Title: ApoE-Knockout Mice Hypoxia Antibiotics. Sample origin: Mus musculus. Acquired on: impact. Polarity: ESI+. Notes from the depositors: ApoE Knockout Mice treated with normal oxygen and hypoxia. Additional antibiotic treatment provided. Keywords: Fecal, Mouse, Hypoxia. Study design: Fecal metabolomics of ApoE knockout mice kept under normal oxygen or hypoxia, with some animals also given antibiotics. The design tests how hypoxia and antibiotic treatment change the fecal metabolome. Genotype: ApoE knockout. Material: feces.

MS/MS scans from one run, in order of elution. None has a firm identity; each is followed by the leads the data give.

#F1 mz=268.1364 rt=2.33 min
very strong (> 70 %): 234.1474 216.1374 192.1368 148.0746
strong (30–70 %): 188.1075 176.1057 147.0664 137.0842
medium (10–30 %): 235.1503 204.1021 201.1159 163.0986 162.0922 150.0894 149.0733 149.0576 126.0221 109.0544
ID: Mass differences fit H2S to 234.1474. Tentative formulas, best first: C14H22NO2S+ (49% of fragment height). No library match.

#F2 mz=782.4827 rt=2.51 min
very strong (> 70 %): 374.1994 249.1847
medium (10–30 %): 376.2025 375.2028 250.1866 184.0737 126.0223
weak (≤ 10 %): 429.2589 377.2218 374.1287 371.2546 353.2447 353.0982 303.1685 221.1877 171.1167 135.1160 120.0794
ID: By mass alone: 171.1167 C13H15+, 135.1160 C10H15+, 120.0794 C8H10N+. No confident formula. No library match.

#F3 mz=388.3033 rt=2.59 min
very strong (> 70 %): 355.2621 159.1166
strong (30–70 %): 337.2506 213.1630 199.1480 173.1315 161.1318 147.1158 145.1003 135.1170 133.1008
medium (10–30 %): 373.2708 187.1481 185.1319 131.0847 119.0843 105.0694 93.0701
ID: By mass alone: 173.1315 C13H17+, 161.1318 C12H17+, 159.1166 C12H15+, 147.1158 C11H15+, 145.1003 C11H13+, 133.1008 C10H13+, 131.0847 C10H11+, 119.0843 C9H11+, 105.0694 C8H9+, 93.0701 C7H9+. No confident formula. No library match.

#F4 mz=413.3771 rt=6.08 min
very strong (> 70 %): 149.0958 [C10H13O+]
medium (10–30 %): 163.1175 150.0927
weak (≤ 10 %): 394.4064 275.1538 175.1176 161.1285 160.1240 151.1014 143.0825 132.1083 126.0364 121.1003 [C9H13+] 120.0859
ID: Likely formula C29H48O ([M+H]+, ion C29H49O+). Likely class: Prenol lipids.

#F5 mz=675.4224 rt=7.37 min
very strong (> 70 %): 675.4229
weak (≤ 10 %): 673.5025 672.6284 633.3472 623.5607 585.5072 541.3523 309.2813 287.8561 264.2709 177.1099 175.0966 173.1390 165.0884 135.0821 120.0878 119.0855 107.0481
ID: Tentative composition C40H60NaO7+. This ion alone may not settle the call.

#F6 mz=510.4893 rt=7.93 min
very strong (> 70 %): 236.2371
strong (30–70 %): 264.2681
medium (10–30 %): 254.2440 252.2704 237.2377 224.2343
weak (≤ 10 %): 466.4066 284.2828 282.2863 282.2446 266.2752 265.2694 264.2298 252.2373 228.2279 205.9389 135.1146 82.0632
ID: Tentative formulas, best first: C32H64NO3+ (33% of fragment height). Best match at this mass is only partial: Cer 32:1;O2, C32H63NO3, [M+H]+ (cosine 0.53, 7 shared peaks).
